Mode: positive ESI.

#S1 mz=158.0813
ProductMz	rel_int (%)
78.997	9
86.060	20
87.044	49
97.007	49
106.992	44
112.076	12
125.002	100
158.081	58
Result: Tentative composition C7H12NO3+. Some main peaks are unassigned, so the spectrum may be mixed. Observed at 2.7 min.

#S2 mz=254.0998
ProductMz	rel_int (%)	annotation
87.044	71	C4H7O2+ (loss of C6H10NNaO3)
101.060	20	C5H9O2+ (loss of C5H8NNaO3)
172.097	100	C8H14NO3+ (loss of C2H3NaO2)
186.112	22	C9H16NO3+ (loss of CHNaO2)
208.097	34
215.083	6
244.237	6
249.091	36
254.099	23	C10H17NNaO5+ precursor
Result: Tentatively 2-[acetyl(2-acetyloxyethyl)amino]ethyl acetate, CC(=O)OCCN(CCOC(C)=O)C(C)=O (C10H17NO5, [M+Na]+). Observed at 2.7 min.
Ranked candidates for C10H17NO5 [M+Na]+: 2-[acetyl(2-acetyloxyethyl)amino]ethyl acetate, CC(=O)OCCN(CCOC(C)=O)C(C)=O 0.61; something else 0.39

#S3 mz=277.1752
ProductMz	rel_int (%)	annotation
87.044	58	C4H7O2+ (loss of C8H18N2O3)
105.907	4
129.155	4
158.081	15	C7H12NO3+ (loss of C5H13NO2)
172.097	100	C8H14NO3+ (loss of C4H11NO2)
231.113	8
Result: Tentative composition C12H25N2O5+. Observed at 2.8 min.

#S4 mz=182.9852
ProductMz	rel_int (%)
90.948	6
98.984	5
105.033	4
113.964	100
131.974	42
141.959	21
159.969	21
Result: Likely inorganic or metal-containing ion. Observed at 2.8 min.

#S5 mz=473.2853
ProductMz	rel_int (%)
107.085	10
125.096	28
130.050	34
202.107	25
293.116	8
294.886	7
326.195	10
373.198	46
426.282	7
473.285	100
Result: Small ions: 130.050 C5H8NO3+, 125.096 C8H13O+, 107.085 C8H11+. No confident formula. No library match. Observed at 2.8 min.

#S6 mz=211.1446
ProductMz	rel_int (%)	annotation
80.948	9
86.096	46	C5H12N+ (loss of C6H7NO2)
98.060	17	C5H8NO+ (loss of C6H11NO)
138.127	4	C9H16N+ (loss of C2H3NO2)
147.117	3
149.060	3
155.153	3	C9H19N2+ (loss of C2O2)
167.070	14
183.149	5	C10H19N2O+ (loss of CO)
211.144	100	C11H19N2O2+ precursor
Result: [M+H]+ of C11H18N2O2; a weak lead is Cyclo(proline-leucine), CC(C)CC1NC(=O)C2CCCN2C1=O or something close to it. Likely class: Carboxylic acids and derivatives. Observed at 2.8 min.
Ranked candidates for C11H18N2O2 [M+H]+: Cyclo(proline-leucine), CC(C)CC1NC(=O)C2CCCN2C1=O 0.36; something else 0.64

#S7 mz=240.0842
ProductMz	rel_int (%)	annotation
86.060	4	C4H8NO+ (loss of C5H7NaO4)
87.044	68	C4H7O2+ (loss of C5H8NNaO3)
125.954	3
158.081	31	C7H12NO3+ (loss of C2H3NaO2)
172.097	100	C8H14NO3+ (loss of CHNaO2)
180.064	13
240.085	24	C9H15NNaO5+ precursor
Result: Tentative composition C9H15NNaO5+. This ion alone may not settle the call. Observed at 2.8 min.

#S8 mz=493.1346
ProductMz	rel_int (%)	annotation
119.050	7	C8H7O+
155.118	19
198.100	5
265.086	32	C17H13O3+
331.080	100	C17H15O7+ (loss of C6H10O5)
418.992	5
419.197	6
452.497	5
Result: Tentative composition C23H25O12+. This ion alone may not settle the call. Observed at 2.8 min.

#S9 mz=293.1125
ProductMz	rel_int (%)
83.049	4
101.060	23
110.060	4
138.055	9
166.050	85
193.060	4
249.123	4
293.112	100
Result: Candidate ion formulas, none certain: C14H17N2O5+, score 0.80. If right, neutral C14H16N2O5, [M+H]+. If C14H17N2O5+: assigned ions: 249.123 C13H17N2O3+, 193.060 C9H9N2O3+, 166.050 C8H8NO3+, 138.055 C7H8NO2+, 110.060 C6H8NO+, 101.060 C5H9O2+, 83.049 C5H7O+. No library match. Observed at 2.9 min.

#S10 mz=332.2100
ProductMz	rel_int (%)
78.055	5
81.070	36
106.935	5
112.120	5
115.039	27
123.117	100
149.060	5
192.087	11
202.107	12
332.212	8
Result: Small ions: 123.117 C9H15+, 115.039 C5H7O3+, 81.070 C6H9+, 78.055 C2H8NO2+. No confident formula. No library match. Observed at 2.9 min.

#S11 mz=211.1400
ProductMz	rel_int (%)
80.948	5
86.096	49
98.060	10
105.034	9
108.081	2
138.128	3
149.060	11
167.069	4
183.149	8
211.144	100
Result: Small ions: 138.128 C9H16N+, 86.096 C5H12N+. Commonly read as 86.096 (leucine or isoleucine immonium), though other structures fit. Candidate ion formulas, none certain: C6H19N4O4+, score 0.10. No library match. Observed at 2.9 min.

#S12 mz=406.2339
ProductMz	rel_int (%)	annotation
86.096	27	C5H12N+
112.112	21	C7H14N+
126.128	6	C8H16N+
155.100	5
169.134	32	C9H17N2O+
213.160	100	C11H21N2O2+ (loss of C10H11NO3)
241.154	27	C12H21N2O3+ (loss of C9H11NO2)
243.872	6
255.266	6
279.170	7	C15H23N2O3+ (loss of C6H9NO2)
Result: Ion C21H32N3O5+, likely [M+H]+ of C21H31N3O5; structure open. A better scan would help confirm this. Observed at 3.0 min.

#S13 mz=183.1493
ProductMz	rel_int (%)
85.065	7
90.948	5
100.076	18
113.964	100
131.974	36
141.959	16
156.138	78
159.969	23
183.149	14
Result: Composition C10H19N2O+; not identified further. A better scan would help confirm this. Some main peaks are unassigned, so the spectrum may be mixed. Observed at 3.0 min.

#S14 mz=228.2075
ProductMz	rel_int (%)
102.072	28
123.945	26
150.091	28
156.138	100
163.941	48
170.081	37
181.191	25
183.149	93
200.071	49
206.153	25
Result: Tentative composition C12H26N3O+. A better scan would help confirm this. Observed at 3.0 min.

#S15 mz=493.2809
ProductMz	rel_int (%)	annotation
98.096	8	C6H12N+
100.076	8	C5H10NO+
119.049	9	C8H7O+
155.117	25	C8H15N2O+
229.202	8	C11H25N4O+
251.069	11	C16H11O3+
265.086	29	C17H13O3+
435.745	6
464.254	8	C27H34N3O4+ (loss of CH3N)
493.281	100	C28H37N4O4+ precursor
Result: [M+H]+ of C28H36N4O4; a weak lead is O=C1C2c3cc(ccc3OC2c2ccc(O)cc2)C2CC(O)=NCCCN1CCCCNCCCN2 or something close to it. Observed at 3.0 min.
Ranked candidates for C28H36N4O4 [M+H]+: O=C1C2c3cc(ccc3OC2c2ccc(O)cc2)C2CC(O)=NCCCN1CCCCNCCCN2 0.35; O=C1CC2NCCCNCCCCN(CCCN1)C(=O)C=Cc1ccc(O)c(c1)Oc1ccc2cc1 0.12; O=C1CC2NCCCNCCCCN(CCCN1)C(=O)C1c3c(cccc32)OC1c1ccc(O)cc1 0.11; O=C1CC2NCCCCNCCCN(CCCN1)C(=O)C1c3cc2ccc3OC1c1ccc(O)cc1 0.06; something else 0.36

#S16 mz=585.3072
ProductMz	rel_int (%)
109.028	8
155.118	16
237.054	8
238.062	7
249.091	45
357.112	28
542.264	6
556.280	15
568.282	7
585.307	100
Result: Mass differences fit NH3 to 568.282. Candidate ion formulas, none certain: C34H41N4O5+, score 0.55. If right, neutral C34H40N4O5, [M+H]+. If C34H41N4O5+: fragment formulas: 568.282 C34H38N3O5+, 556.280 C33H38N3O5+, 542.264 C32H36N3O5+, 357.112 C23H17O4+, 249.091 C17H13O2+, 238.062 C13H8N3O2+, 237.054 C15H9O3+, 155.118 C8H15N2O+, 109.028 C6H5O2+. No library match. Observed at 3.0 min.

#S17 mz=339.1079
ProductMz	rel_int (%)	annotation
81.034	3
99.044	11	C5H7O2+
109.028	3
127.038	18	C6H7O3+
145.028	30	C9H5O2+ (loss of C7H14O6)
177.055	100	C10H9O3+ (loss of C6H10O5)
Result: [M+H-H2O]+ of C16H20O9; a weak lead is HY-N2723, COc1cc(C=CC(=O)OCC2OC(O)C(O)C(O)C2O)ccc1O or something close to it. Likely class: Cinnamic acids and derivatives. Observed at 3.0 min.
Ranked candidates for C16H20O9 [M+H-H2O]+: HY-N2723, COc1cc(C=CC(=O)OCC2OC(O)C(O)C(O)C2O)ccc1O 0.19; Feruloyl Hexoside, COc1cc(C=CC(=O)OC2OC(CO)C(O)C(O)C2O)ccc1O 0.14; something else 0.67

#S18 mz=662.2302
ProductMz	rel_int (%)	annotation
99.043	7	C5H7O2+
100.044	5
109.028	13	C6H5O2+
127.039	34	C6H7O3+
177.054	100	C10H9O3+
339.108	53	C16H19O8+
339.141	6
366.754	7
477.101	6
629.238	6
Result: [M+NH4]+ of C28H36O17; a weak lead is COc1cc(C=CC(=O)OC2C(O)C(CO)OC2(COC(C)=O)OC2OC(COC(C)=O)C(O)C(O)C2OC(C)=O)ccc1O or something close to it. Likely class: Carboxylic acids and derivatives. Observed at 3.0 min.

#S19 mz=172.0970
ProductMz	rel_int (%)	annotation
87.044	100	C4H7O2+ (loss of C4H7NO)
101.060	4	C5H9O2+ (loss of C3H5NO)
107.951	4
125.961	4
130.966	7
148.977	15
172.097	24	C8H14NO3+ precursor
Result: Tentative composition C8H14NO3+. A better scan would help confirm this. Observed at 3.0 min.

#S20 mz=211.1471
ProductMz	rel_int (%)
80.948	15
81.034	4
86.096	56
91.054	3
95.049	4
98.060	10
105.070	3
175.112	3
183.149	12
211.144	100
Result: Small ions: 105.070 C8H9+, 91.054 C7H7+. No confident formula. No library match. Observed at 3.1 min.

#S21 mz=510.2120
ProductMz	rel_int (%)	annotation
121.065	27	C8H9O+
137.060	9	C8H9O2+
145.028	21	C9H5O2+
175.039	10	C10H7O3+
177.054	100	C10H9O3+ feruloyl acylium
192.066	8	C10H10NO3+
201.054	52	C12H9O3+
312.123	23	C18H18NO4+ (loss of C10H14O4)
325.107	11	C19H17O5+ (loss of C9H15NO3)
462.190	11	C27H28NO6+ (loss of CH4O2)
Result: Likely Erythro-canabisine H, COc1cc(C(O)C(CO)Oc2ccc(C=CC(=O)NCCc3ccc(O)cc3)cc2OC)ccc1O (C28H31NO8, [M+H]+). Likely class: Lignan glycosides. Observed at 3.1 min.
Ranked candidates for C28H31NO8 [M+H]+: Erythro-canabisine H, COc1cc(C(O)C(CO)Oc2ccc(C=CC(=O)NCCc3ccc(O)cc3)cc2OC)ccc1O 0.75; something else 0.25

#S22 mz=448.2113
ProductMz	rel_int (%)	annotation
114.088	6
126.909	6
162.022	11	C5H8NO3S+
179.050	6	C13H7O+
198.130	24	C11H20NS+
198.148	12	C11H20NO2+
216.141	7	C11H22NOS+
258.116	11	C12H20NO3S+ (loss of C7H14N2O4)
301.158	100	C14H25N2O3S+ (loss of C5H9NO4)
310.380	6
Result: Ion C19H34N3O7S+, likely [M+H]+ of C19H33N3O7S; structure open. Likely class: Carboxylic acids and derivatives. Observed at 3.1 min.
Ranked candidates for C19H33N3O7S [M+H]+: CCCCCCC(CC=O)SCC(NC(=O)CCC(N)C(=O)O)C(=O)NCC(=O)O 0.42; CCCCCCCC(C=O)SCC(NC(=O)CCC(N)C(=O)O)C(=O)NCC(=O)O (in silico) 0.04; something else 0.54

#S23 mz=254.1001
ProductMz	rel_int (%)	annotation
87.044	61	C4H7O2+ (loss of C6H10NNaO3)
101.060	7	C5H9O2+ (loss of C5H8NNaO3)
101.096	14	C6H13O+ (loss of C4H4NNaO4)
126.056	4	C6H8NO2+ (loss of C4H9NaO3)
154.050	15	C7H8NO3+ (loss of C3H9NaO2)
172.097	100	C8H14NO3+ (loss of C2H3NaO2)
186.113	18	C9H16NO3+ (loss of CHNaO2)
194.077	5
216.805	3
254.101	24	C10H17NNaO5+ precursor
Result: Tentatively 2-[acetyl(2-acetyloxyethyl)amino]ethyl acetate, CC(=O)OCCN(CCOC(C)=O)C(C)=O (C10H17NO5, [M+Na]+). Likely class: Carboxylic acids and derivatives. Observed at 3.1 min.
Ranked candidates for C10H17NO5 [M+Na]+: 2-[acetyl(2-acetyloxyethyl)amino]ethyl acetate, CC(=O)OCCN(CCOC(C)=O)C(C)=O 0.64; something else 0.36

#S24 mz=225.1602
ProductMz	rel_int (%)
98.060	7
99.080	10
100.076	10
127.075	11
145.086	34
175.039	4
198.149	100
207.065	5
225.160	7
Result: Tentative composition C15H22Na+. This ion alone may not settle the call. Some main peaks are unassigned, so the spectrum may be mixed. Observed at 3.2 min.

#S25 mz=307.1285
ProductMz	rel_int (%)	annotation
97.065	5	C6H9O+
110.060	4	C6H8NO+ (loss of C9H11NO4)
115.075	20	C6H11O2+ (loss of C9H8N2O3)
138.055	8	C7H8NO2+ (loss of C8H11NO3)
166.050	83	C8H8NO3+ (loss of C7H11NO2)
193.061	8	C9H9N2O3+ (loss of C6H10O2)
307.128	100	C15H19N2O5+ precursor
Result: Ion C15H19N2O5+, likely [M+H]+ of C15H18N2O5; structure open. This ion alone may not settle the call. Observed at 3.3 min.

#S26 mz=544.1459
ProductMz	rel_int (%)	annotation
123.008	10
141.018	4
145.028	30	C9H5O2+
147.044	27	C9H7O2+
169.013	63	C7H5O5+
177.054	100	C10H9O3+
363.071	9	C17H15O9+ (loss of C9H11NO3)
Result: Ion C26H26NO12+, likely [M+NH4]+ of C26H22O12; structure open. Observed at 3.3 min.

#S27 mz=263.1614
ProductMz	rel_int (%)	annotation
87.044	13	C4H7O2+ (loss of C7H16N2O3)
149.053	5
150.040	7	C4H8NO5+ (loss of C7H15N)
158.081	100	C7H12NO3+ (loss of C4H11NO2)
178.050	32
179.005	6
Result: Tentative composition C11H23N2O5+. A better scan would help confirm this. Observed at 3.4 min.

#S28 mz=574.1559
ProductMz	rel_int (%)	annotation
123.008	6
141.019	3
145.029	22	C9H5O2+
169.013	41	C7H5O5+
177.055	100	C10H9O3+
363.071	9	C17H15O9+
Result: Tentative composition C27H28NO13+. Observed at 3.4 min.

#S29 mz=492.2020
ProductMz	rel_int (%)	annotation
121.065	37	C8H9O+
137.060	38	C8H9O2+
201.055	57	C12H9O3+
265.084	21
293.080	32	C18H13O4+ (loss of C10H17NO3)
305.080	55	C19H13O4+ (loss of C9H17NO3)
307.096	59	C19H15O4+ (loss of C9H15NO3)
325.106	100	C19H17O5+ (loss of C9H13NO2)
337.106	56	C20H17O5+ (loss of C8H13NO2)
462.189	42	C27H28NO6+ (loss of CH2O)
Result: Tentatively COc1cc(C2Oc3c(OC)cc(C=CC(=O)NCCc4ccc(O)cc4)cc3C2CO)ccc1O (C28H29NO7, [M+H]+). Likely class: 2-arylbenzofuran flavonoids. Observed at 3.4 min.
Ranked candidates for C28H29NO7 [M+H]+: COc1cc(C2Oc3c(OC)cc(C=CC(=O)NCCc4ccc(O)cc4)cc3C2CO)ccc1O 0.55; something else 0.45

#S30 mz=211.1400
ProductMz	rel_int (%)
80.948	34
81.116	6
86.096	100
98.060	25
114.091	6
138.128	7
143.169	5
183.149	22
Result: Small ions: 138.128 C9H16N+, 86.096 C5H12N+. Commonly read as 86.096 (leucine or isoleucine immonium), though other structures fit. No confident formula. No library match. Observed at 3.5 min.

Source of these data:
Organism or sample type: Zea mays, Bacillus subtilis
MS platform: Q-Exactive
Preparation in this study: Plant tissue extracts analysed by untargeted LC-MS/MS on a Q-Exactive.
Run details: time: time point T3; material: root
Dataset: Corn Time Laps II
Repository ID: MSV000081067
